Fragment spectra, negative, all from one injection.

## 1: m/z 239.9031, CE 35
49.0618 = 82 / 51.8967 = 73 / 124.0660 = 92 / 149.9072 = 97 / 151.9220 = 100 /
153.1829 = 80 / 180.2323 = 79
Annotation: Reads as iron adduct ion (FeC3H4O7S-). This scan alone may not settle the call. (p = 0.78). Retention 374 s.

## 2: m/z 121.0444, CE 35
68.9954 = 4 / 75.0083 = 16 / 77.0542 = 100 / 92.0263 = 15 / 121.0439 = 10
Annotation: Precursor loses CO2 to 77.0542. No formula scored well. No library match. Retention 376 s.

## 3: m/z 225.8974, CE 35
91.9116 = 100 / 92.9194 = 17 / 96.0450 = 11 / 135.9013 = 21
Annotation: Reads as inorganic or metal-containing ion. (p = 0.80). Retention 376 s.

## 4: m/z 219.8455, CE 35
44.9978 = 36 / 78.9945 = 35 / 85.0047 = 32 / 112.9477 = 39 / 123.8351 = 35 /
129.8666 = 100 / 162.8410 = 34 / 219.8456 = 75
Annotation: Reads as inorganic or metal-containing ion. (p = 0.65). Retention 376 s.

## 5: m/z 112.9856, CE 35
44.9977 = 50 / 68.9953 = 100 CF3- (loss of CO2)
Annotation: [M-H]- of C2HF3O2, probably Trifluoroacetic acid, O=C(O)C(F)(F)F. Likely class: Carboxylic acids and derivatives. (p = 0.81). Retention 377 s.
Structure candidates for C2HF3O2 [M-H]-, most likely first: 0.81 Trifluoroacetic acid, O=C(O)C(F)(F)F; 0.19 something else

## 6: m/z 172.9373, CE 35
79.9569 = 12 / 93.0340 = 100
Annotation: Reads as inorganic or metal-containing ion. This scan alone may not settle the call. (p = 0.78) The spectrum may be mixed. Retention 377 s.

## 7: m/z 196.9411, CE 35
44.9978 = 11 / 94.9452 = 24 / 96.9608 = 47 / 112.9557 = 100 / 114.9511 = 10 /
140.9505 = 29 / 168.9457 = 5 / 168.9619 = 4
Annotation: Reads as inorganic or metal-containing ion. (p = 0.80). Retention 377 s.

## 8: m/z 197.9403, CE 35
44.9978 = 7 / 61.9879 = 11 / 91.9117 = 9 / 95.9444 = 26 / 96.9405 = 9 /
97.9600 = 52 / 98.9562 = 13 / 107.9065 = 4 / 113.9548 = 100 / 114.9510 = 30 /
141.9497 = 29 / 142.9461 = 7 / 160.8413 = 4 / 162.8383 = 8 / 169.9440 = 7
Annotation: Reads as inorganic or metal-containing ion. (p = 0.80). Retention 377 s.

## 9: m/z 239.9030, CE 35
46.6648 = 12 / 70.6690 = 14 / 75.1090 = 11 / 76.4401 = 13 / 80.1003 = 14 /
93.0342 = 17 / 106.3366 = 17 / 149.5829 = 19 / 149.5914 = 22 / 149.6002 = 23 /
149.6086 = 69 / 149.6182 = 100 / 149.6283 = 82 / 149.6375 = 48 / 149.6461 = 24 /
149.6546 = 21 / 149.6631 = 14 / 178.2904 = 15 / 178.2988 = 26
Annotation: Reads as iron adduct ion (FeC3H4O7S-). This scan alone may not settle the call. (p = 0.78). Retention 378 s.

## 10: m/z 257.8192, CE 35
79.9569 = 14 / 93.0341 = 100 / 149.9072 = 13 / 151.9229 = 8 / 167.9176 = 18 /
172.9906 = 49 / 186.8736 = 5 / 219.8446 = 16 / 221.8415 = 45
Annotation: Reads as inorganic or metal-containing ion. (p = 0.80). Retention 378 s.

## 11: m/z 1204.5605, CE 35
96.0087 = 10 C4H2NO2- / 110.0241 = 12 C5H4NO2- / 127.0507 = 19 C5H7N2O2- / 128.0347 = 11 C5H6NO3- / 130.0615 = 10 C4H8N3O2- /
131.0820 = 25 C5H11N2O2- / 141.0663 = 11 C6H9N2O2- / 166.0614 = 30 C7H8N3O2- / 167.0455 = 12 C7H7N2O3- / 172.9907 = 15 /
173.1036 = 26 C6H13N4O2- / 184.0720 = 54 C7H10N3O3- / 202.0827 = 10 / 223.0827 = 18 C9H11N4O3- / 241.0933 = 65 /
243.1816 = 10 C11H23N4O2- / 272.1716 = 9 C11H22N5O3- / 329.1936 = 9 C14H21N10- / 344.1931 = 11 / 386.2138 = 22 C15H28N7O5- /
398.1670 = 10 / 401.2142 = 14 / 443.2357 = 45 / 497.2455 = 16 / 512.2454 = 28 C21H34N7O8- /
537.2410 = 10 / 554.2672 = 81 / 625.3049 = 10 / 643.3160 = 9 / 827.3561 = 15 /
903.4681 = 9 / 941.4332 = 19 / 965.4452 = 23 / 983.4562 = 67 / 1186.5433 = 26 C51H76N15O18- (loss of H2O) /
1204.5554 = 100 precursor
Annotation: Ion formula probably C51H78N15O19-. (p = 0.78). Retention 380 s.

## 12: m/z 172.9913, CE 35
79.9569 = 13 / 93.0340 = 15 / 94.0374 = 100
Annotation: Composition C6H5O4S-; not identified further. Much of the strong signal is not assigned to this ion. Retention 380 s.

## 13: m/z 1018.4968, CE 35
96.0085 = 18 C4H2NO2- / 110.0241 = 10 C5H4NO2- / 113.0350 = 52 C4H5N2O2- / 127.0507 = 27 C5H7N2O2- / 128.0347 = 17 C5H6NO3- /
130.0615 = 9 C4H8N3O2- / 131.0819 = 46 C5H11N2O2- / 141.0663 = 11 C6H9N2O2- / 166.0613 = 11 C7H8N3O2- / 167.0453 = 16 C7H7N2O3- /
172.9905 = 20 / 173.1035 = 27 C6H13N4O2- / 184.0719 = 42 C7H10N3O3- / 185.0557 = 8 C7H9N2O4- / 223.0825 = 22 C9H11N4O3- /
241.0932 = 77 C9H13N4O4- / 243.1819 = 14 C11H23N4O2- / 272.1712 = 10 C11H22N5O3- / 285.2036 = 8 C12H25N6O2- / 344.1936 = 11 C15H22N9O- /
386.2143 = 20 C15H28N7O5- / 398.1666 = 20 / 401.2147 = 14 C17H25N10O2- / 426.2111 = 9 / 440.2269 = 8 /
443.2361 = 47 / 494.2352 = 10 C21H32N7O7- / 497.2462 = 24 / 512.2454 = 27 C21H34N7O8- / 537.2418 = 8 /
554.2675 = 100 / 572.2773 = 8 / 625.3023 = 8 / 983.4584 = 13 / 1000.4834 = 31 C44H66N13O14- (loss of H2O) /
1018.4941 = 77 precursor
Annotation: Ion formula probably C44H68N13O15-. (p = 0.78). Retention 381 s.

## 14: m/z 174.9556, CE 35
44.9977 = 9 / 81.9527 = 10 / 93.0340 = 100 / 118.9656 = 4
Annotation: Reads as inorganic or metal-containing ion. This scan alone may not settle the call. (p = 0.77) The spectrum may be mixed. Retention 381 s.

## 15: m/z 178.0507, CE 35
41.9982 = 5 CNO- / 44.9978 = 4 CHO2- / 56.0138 = 9 C2H2NO- / 132.0452 = 4 C8H6NO- (loss of CH2O2) / 134.0605 = 100 C8H8NO- (loss of CO2) /
178.0502 = 27 precursor
Annotation: Tentatively Hippuric acid, O=C(O)CNC(=O)c1ccccc1 or a related isomer (C9H9NO3, [M-H]-). (p = 0.68). Retention 382 s.
Structure candidates for C9H9NO3 [M-H]-, most likely first: 0.36 Hippuric acid, O=C(O)CNC(=O)c1ccccc1; 0.64 something else

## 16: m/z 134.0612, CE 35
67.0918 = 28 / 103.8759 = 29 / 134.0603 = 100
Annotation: Ion formula probably C8H8NO-. This scan alone may not settle the call. Retention 383 s.

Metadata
Species: Homo sapiens
Mass spectrometer: Thermo Orbitrap Fusion Lumos Tribrid
Sample metadata: method: reversed-phase negative; time: day 28 after CAR T infusion; clinical group: leukemia, short-term responder to CD19 CAR T therapy; material: bone marrow serum; treatment: CD19 CAR T cell therapy; outcome: Short term responders
Data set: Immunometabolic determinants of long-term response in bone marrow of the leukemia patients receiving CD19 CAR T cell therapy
